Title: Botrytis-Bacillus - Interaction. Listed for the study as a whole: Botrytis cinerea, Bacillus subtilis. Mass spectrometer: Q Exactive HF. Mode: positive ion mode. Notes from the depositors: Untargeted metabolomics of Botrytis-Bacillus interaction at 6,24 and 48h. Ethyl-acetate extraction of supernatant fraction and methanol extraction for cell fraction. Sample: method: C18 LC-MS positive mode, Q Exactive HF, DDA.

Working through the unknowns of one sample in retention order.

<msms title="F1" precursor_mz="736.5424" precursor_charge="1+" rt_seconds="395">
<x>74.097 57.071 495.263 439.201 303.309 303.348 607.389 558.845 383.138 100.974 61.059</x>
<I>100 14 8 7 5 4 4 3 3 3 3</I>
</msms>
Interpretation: Ion formula probably C51H71NNaO+. This scan alone may not settle the call. (p = 0.86)

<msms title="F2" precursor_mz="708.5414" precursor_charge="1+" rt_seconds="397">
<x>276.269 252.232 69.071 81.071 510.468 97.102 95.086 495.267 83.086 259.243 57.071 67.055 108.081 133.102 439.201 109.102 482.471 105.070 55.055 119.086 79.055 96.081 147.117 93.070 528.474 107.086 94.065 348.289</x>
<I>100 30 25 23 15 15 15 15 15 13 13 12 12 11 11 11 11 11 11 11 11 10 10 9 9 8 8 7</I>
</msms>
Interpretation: Ion C41H74NO8+, likely [M+H]+ of C41H73NO8; structure open. (p = 0.75)

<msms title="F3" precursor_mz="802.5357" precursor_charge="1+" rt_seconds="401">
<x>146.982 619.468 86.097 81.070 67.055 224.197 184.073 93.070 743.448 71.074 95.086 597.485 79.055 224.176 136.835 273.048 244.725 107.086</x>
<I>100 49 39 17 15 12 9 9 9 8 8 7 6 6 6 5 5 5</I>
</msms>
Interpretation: Probably PC 36:5, C44H78NO8P, as [M+Na]+. (p = 0.89)

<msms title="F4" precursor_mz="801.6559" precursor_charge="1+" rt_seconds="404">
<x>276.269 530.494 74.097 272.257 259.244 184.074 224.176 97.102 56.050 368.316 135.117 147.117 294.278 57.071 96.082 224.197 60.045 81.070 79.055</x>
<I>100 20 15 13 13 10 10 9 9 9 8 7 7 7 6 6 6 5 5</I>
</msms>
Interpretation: By mass alone: 135.117 C10H15+, 97.102 C7H13+, 96.082 C6H10N+, 81.070 C6H9+, 74.097 C4H12N+. No formula scored well. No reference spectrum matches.

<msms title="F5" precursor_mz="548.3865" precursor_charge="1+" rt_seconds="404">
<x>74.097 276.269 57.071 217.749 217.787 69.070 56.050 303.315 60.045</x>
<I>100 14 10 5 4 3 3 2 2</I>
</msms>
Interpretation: By mass alone: 74.097 C4H12N+. Candidate ion formulas, none certain: C32H55NO4P+ 0.25. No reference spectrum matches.

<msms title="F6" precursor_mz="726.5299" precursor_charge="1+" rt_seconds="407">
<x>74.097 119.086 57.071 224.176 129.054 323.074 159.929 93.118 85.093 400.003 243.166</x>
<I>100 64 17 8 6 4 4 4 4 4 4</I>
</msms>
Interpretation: By mass alone: 119.086 C9H11+, 74.097 C4H12N+. No formula scored well. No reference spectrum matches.

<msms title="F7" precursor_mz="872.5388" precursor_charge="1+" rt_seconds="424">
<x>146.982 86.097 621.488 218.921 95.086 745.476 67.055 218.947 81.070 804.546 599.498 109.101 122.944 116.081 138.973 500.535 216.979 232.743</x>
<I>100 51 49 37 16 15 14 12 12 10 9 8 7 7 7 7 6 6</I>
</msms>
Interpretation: By mass alone: 109.101 C8H13+, 95.086 C7H11+, 86.097 C5H12N+, 81.070 C6H9+, 67.055 C5H7+. Often a marker: 86.097 (leucine or isoleucine immonium); isomers are possible. No formula scored well. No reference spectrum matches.

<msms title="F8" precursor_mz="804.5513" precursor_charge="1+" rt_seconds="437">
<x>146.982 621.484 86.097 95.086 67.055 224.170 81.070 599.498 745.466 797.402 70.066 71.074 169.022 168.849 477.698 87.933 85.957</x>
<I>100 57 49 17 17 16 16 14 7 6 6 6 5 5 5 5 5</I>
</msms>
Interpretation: Ion C44H80NNaO8P+, likely [M+Na]+ of C44H80NO8P; structure open. (p = 0.88)
